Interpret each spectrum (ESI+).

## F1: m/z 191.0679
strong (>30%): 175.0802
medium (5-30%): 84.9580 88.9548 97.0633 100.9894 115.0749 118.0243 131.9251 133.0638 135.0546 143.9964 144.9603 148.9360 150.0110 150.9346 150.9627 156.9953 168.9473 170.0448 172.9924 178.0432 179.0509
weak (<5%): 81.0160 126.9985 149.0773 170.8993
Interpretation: Tentative composition C9H12NaO3+. Another ion of the same compound would help confirm this. Some main peaks are unassigned, so the spectrum may be mixed. Elutes at 2.4 min.

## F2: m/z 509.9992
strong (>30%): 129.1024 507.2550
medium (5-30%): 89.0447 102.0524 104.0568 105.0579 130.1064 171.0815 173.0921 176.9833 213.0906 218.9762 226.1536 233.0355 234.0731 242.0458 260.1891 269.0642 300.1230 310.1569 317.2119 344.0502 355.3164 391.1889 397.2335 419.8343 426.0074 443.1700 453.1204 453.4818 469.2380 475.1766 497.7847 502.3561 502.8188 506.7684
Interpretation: Fragments with one fitting formula: 173.0921 C7H13N2O3+, 129.1024 C6H13N2O+. Elutes at 3.3 min.

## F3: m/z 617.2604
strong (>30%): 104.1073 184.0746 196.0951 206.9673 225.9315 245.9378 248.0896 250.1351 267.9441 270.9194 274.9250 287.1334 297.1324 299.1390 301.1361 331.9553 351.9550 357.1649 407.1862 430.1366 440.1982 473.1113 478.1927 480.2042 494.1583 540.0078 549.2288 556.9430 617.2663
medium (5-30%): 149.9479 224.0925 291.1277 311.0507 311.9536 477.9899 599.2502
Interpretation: Losses from the precursor: H2O to 599.2502. Fragments with one fitting formula: 104.1073 C5H14NO+. Elutes at 4.7 min.

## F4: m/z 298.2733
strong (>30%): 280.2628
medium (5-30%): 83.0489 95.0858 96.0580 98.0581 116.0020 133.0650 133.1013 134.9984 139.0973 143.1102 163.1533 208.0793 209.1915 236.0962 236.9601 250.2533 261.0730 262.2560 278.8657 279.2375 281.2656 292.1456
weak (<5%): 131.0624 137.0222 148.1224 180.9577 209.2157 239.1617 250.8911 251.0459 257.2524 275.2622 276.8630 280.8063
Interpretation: Tentative composition C18H36NO2+. Confidence 0.69. Elutes at 6.6 min.
Assigned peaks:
  83.0489 C5H7O+
  95.0858 C7H11+
  133.1013 C10H13+ (loss of C8H23NO2)
  250.2533 C17H32N+ (loss of CH4O2)
  280.2628 C18H34NO+ (loss of H2O)

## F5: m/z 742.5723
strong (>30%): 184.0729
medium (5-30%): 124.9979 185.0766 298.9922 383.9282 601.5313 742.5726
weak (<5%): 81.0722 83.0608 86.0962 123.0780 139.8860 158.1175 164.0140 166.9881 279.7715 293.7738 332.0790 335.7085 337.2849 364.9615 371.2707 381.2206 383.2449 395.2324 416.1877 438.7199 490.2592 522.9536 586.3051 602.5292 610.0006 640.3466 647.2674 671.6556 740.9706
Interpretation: Tentative composition C40H82NNaO7P+. Confidence 0.58. Elutes at 9.1 min.
Assigned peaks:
  601.5313 C36H74O4P+ (loss of C4H8NNaO3)
  602.5292 C35H73NO4P+ (loss of C5H9NaO3)
  742.5726 C40H82NNaO7P+ precursor

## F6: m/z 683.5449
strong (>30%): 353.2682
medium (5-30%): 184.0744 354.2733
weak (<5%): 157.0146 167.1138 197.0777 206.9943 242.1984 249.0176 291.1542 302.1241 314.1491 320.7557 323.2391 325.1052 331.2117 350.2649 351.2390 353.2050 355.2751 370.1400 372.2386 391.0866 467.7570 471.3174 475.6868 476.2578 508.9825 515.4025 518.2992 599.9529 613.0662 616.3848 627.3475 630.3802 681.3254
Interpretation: Ion formula C38H76NaO8+; adduct and structure open. A better scan would help confirm this. Confidence 0.95. Elutes at 9.8 min.
Assigned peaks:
  353.2682 C21H37O4+

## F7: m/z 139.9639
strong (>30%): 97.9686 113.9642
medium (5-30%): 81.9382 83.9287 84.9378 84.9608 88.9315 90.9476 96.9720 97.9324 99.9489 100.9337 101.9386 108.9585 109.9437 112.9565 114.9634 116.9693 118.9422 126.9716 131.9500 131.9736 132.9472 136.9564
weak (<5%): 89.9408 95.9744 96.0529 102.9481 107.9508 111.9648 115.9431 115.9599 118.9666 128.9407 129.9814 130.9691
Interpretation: Reads as inorganic or metal-containing ion. Confidence 0.80. Elutes at 15.0 min.

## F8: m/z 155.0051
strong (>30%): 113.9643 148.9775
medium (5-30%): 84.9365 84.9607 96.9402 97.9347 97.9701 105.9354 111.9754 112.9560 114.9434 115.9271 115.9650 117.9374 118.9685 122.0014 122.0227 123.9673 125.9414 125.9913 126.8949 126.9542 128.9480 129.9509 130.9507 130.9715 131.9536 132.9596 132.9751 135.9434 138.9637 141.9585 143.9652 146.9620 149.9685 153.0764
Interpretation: Reads as inorganic or metal-containing ion. Confidence 0.65. Elutes at 15.0 min.

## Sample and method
Organism: Homo sapiens
MS platform: maXis 4G
Preparation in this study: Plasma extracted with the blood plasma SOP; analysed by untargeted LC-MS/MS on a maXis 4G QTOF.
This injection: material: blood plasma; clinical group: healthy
Project: Nobel twin study blood plasma
MassIVE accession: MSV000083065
